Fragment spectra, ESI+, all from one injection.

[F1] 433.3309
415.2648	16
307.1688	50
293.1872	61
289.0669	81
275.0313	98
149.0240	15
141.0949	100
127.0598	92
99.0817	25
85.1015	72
Ion formula probably C27H45O4+. Much of the strong signal is not assigned to this ion. Observed at 835 s.

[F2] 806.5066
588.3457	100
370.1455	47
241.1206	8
Likely formula C48H69N3O6 ([M+Na]+, ion C48H69N3NaO6+). Likely class: Benzene and substituted derivatives. This scan alone may not settle the call. Estimated probability 0.75. Observed at 866 s.
Possible structures for C48H69N3O6 [M+Na]+ (probability): Irganox 3114, CC(C)(C)c1cc(Cn2c(=O)n(Cc3cc(C(C)(C)C)c(O)c(C(C)(C)C)c3)c(=O)n(Cc3cc(C(C)(C)C)c(O)c(C(C)(C)C)c3)c2=O)cc(C(C)(C)C)c1O, p=30%; not listed, p=70%
Assigned peaks: 241.1206 = C14H18NaO2+; 370.1455 = C27H18N2+•; 588.3457 = C38H47NNaO3+

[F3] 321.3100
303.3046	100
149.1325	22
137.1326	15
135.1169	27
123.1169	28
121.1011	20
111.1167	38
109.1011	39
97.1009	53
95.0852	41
By mass alone: 121.1011 C9H13+, 111.1167 C8H15+, 109.1011 C8H13+, 97.1009 C7H13+, 95.0852 C7H11+. Observed at 828 s.

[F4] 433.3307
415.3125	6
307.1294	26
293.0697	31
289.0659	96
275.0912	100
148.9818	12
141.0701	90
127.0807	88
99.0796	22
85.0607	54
Ion formula probably C27H45O4+. This scan alone may not settle the call. Much of the strong signal is not assigned to this ion. Observed at 859 s.

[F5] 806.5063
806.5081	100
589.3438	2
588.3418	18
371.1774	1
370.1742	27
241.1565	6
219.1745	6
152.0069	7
[M+Na]+ of C48H69N3O6; a weak lead is CC(C)Cc1cc(Cn2c(=O)n(Cc3cc(CC(C)C)c(O)c(C(C)(C)C)c3)c(=O)n(Cc3cc(CC(C)C)c(O)c(C(C)(C)C)c3)c2=O)cc(C(C)(C)C)c1O or something close to it. Likely class: Benzene and substituted derivatives. Estimated probability 0.51. Observed at 854 s.
Possible structures for C48H69N3O6 [M+Na]+ (probability): Irganox 3114, CC(C)(C)c1cc(Cn2c(=O)n(Cc3cc(C(C)(C)C)c(O)c(C(C)(C)C)c3)c(=O)n(Cc3cc(C(C)(C)C)c(O)c(C(C)(C)C)c3)c2=O)cc(C(C)(C)C)c1O, p=30%; CC(C)Cc1cc(Cn2c(=O)n(Cc3cc(CC(C)C)c(O)c(C(C)(C)C)c3)c(=O)n(Cc3cc(CC(C)C)c(O)c(C(C)(C)C)c3)c2=O)cc(C(C)(C)C)c1O, p=3%; not listed, p=67%
Assigned peaks: 152.0069 = C3H3N3NaO3+; 219.1745 = C15H23O+; 241.1565 = C15H22NaO+; 370.1742 = C18H25N3NaO4+; 806.5081 = C48H69N3NaO6+ precursor

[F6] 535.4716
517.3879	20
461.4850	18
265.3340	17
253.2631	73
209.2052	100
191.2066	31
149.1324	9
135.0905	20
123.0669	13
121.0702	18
Ion formula probably C34H63O4+. Observed at 816 s.

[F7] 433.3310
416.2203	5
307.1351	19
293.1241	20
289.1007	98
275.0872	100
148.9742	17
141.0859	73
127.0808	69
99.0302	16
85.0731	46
Ion formula probably C27H45O4+. This scan alone may not settle the call. Much of the strong signal is not assigned to this ion. Observed at 881 s.

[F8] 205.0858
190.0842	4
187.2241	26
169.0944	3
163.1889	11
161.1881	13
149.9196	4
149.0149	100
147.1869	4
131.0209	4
Ion formula probably C12H13O3+. Much of the strong signal is not assigned to this ion. Observed at 881 s.

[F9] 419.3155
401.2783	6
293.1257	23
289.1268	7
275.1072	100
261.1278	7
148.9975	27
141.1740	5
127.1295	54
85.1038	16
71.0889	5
Ion formula probably C26H43O4+. This scan alone may not settle the call. Much of the strong signal is not assigned to this ion. Observed at 837 s.

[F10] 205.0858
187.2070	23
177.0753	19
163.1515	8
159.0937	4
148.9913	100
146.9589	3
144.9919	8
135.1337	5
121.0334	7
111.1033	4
Ion formula probably C12H13O3+. This scan alone may not settle the call. Much of the strong signal is not assigned to this ion. Observed at 846 s.

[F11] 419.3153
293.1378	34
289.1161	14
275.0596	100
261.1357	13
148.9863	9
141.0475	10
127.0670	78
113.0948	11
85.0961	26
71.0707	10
Ion formula probably C26H43O4+. This scan alone may not settle the call. Much of the strong signal is not assigned to this ion. Observed at 798 s.

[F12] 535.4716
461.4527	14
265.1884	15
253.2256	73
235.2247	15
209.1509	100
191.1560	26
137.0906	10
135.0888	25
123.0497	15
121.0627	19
The ion is C34H63O4+. This scan alone may not settle the call. Observed at 824 s.

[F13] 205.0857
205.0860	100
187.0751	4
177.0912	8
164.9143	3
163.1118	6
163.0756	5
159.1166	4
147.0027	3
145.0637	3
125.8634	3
The ion is C12H13O3+. Observed at 821 s.

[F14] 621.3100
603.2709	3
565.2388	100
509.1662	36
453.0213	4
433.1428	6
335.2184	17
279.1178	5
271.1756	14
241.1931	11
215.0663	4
The ion is C33H51O7P2+. This scan alone may not settle the call. Much of the strong signal is not assigned to this ion. Observed at 805 s.

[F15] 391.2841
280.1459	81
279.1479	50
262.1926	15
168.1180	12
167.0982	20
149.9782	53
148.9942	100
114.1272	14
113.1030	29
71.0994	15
Ion formula probably C24H39O4+. This scan alone may not settle the call. Much of the strong signal is not assigned to this ion. Observed at 800 s.

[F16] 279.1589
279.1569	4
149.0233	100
Likely formula C16H22O4 ([M+H]+, ion C16H23O4+). Likely class: Benzene and substituted derivatives. Estimated probability 0.78. Observed at 793 s.
Possible structures for C16H22O4 [M+H]+ (probability): Dibutyl phthalate, CCCCOC(=O)c1ccccc1C(=O)OCCCC, p=30%; Diisobutyl phthalate, CC(C)COC(=O)c1ccccc1C(=O)OCC(C)C, p=5%; Octyl hydrogen phthalate, CCCCCCCCOC(=O)c1ccccc1C(=O)O, p=5%; not listed, p=60%
Assigned peaks: 149.0233 = C8H5O3+; 279.1569 = C16H23O4+ precursor

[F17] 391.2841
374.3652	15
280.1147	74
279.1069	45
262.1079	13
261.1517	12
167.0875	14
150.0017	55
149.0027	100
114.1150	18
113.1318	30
Ion formula probably C24H39O4+. Much of the strong signal is not assigned to this ion. Observed at 850 s.

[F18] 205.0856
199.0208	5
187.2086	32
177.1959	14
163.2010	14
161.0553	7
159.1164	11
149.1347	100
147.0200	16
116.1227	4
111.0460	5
Ion formula probably C12H13O3+. This scan alone may not settle the call. Much of the strong signal is not assigned to this ion. Observed at 870 s.

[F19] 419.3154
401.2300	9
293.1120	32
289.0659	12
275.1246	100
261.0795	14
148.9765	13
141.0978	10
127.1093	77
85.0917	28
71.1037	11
The ion is C26H43O4+. This scan alone may not settle the call. Much of the strong signal is not assigned to this ion. Observed at 809 s.

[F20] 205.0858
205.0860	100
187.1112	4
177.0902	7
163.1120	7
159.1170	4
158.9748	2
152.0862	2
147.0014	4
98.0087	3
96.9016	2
The ion is C12H13O3+. This scan alone may not settle the call. Observed at 845 s.

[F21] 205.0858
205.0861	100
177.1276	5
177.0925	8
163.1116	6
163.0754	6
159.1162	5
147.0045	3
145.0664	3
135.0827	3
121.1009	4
Ion formula probably C12H13O3+. This scan alone may not settle the call. Observed at 881 s.

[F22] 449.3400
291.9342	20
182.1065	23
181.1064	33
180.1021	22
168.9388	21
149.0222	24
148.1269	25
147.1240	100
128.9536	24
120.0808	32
By mass alone: 147.1240 C5H15N4O+, 120.0808 C8H10N+. Possible markers: 120.0808 (phenylalanine immonium). Observed at 802 s.

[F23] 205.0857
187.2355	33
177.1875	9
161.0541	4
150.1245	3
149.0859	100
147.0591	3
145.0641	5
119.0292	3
Ion formula probably C12H13O3+. This scan alone may not settle the call. Much of the strong signal is not assigned to this ion. Observed at 808 s.

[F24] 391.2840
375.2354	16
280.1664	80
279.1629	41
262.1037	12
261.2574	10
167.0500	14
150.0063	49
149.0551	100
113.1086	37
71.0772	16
Ion formula probably C24H39O4+. Much of the strong signal is not assigned to this ion. Observed at 840 s.

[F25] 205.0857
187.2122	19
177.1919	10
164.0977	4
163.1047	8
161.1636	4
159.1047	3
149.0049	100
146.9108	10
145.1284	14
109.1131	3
Ion formula probably C12H13O3+. This scan alone may not settle the call. Much of the strong signal is not assigned to this ion. Observed at 833 s.

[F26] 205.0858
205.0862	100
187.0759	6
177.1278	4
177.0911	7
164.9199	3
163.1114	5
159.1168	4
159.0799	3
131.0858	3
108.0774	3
The ion is C12H13O3+. Observed at 795 s.

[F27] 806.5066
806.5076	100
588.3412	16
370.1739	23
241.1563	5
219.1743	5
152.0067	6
[M+Na]+ of C48H69N3O6; a weak lead is CC(C)Cc1cc(Cn2c(=O)n(Cc3cc(CC(C)C)c(O)c(C(C)(C)C)c3)c(=O)n(Cc3cc(CC(C)C)c(O)c(C(C)(C)C)c3)c2=O)cc(C(C)(C)C)c1O or something close to it. Likely class: Benzene and substituted derivatives. Estimated probability 0.51. Observed at 866 s.
Possible structures for C48H69N3O6 [M+Na]+ (probability): Irganox 3114, CC(C)(C)c1cc(Cn2c(=O)n(Cc3cc(C(C)(C)C)c(O)c(C(C)(C)C)c3)c(=O)n(Cc3cc(C(C)(C)C)c(O)c(C(C)(C)C)c3)c2=O)cc(C(C)(C)C)c1O, p=30%; CC(C)Cc1cc(Cn2c(=O)n(Cc3cc(CC(C)C)c(O)c(C(C)(C)C)c3)c(=O)n(Cc3cc(CC(C)C)c(O)c(C(C)(C)C)c3)c2=O)cc(C(C)(C)C)c1O, p=3%; not listed, p=67%
Assigned peaks: 152.0067 = C3H3N3NaO3+; 219.1743 = C15H23O+; 241.1563 = C15H22NaO+; 370.1739 = C18H25N3NaO4+; 806.5076 = C48H69N3NaO6+ precursor

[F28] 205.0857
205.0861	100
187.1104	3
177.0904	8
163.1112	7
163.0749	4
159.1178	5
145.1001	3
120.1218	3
The ion is C12H13O3+. This scan alone may not settle the call. Observed at 807 s.

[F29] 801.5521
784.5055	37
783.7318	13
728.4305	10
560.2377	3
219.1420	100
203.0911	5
Ion formula probably C48H73N4O6+. Another ion of the same compound would help confirm this. Much of the strong signal is not assigned to this ion. Observed at 865 s.

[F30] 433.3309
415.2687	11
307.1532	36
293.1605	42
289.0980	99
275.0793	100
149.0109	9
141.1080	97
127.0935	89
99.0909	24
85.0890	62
Ion formula probably C27H45O4+. This scan alone may not settle the call. Much of the strong signal is not assigned to this ion. Observed at 845 s.

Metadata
Acquired on: LTQ Velos ETD
Sample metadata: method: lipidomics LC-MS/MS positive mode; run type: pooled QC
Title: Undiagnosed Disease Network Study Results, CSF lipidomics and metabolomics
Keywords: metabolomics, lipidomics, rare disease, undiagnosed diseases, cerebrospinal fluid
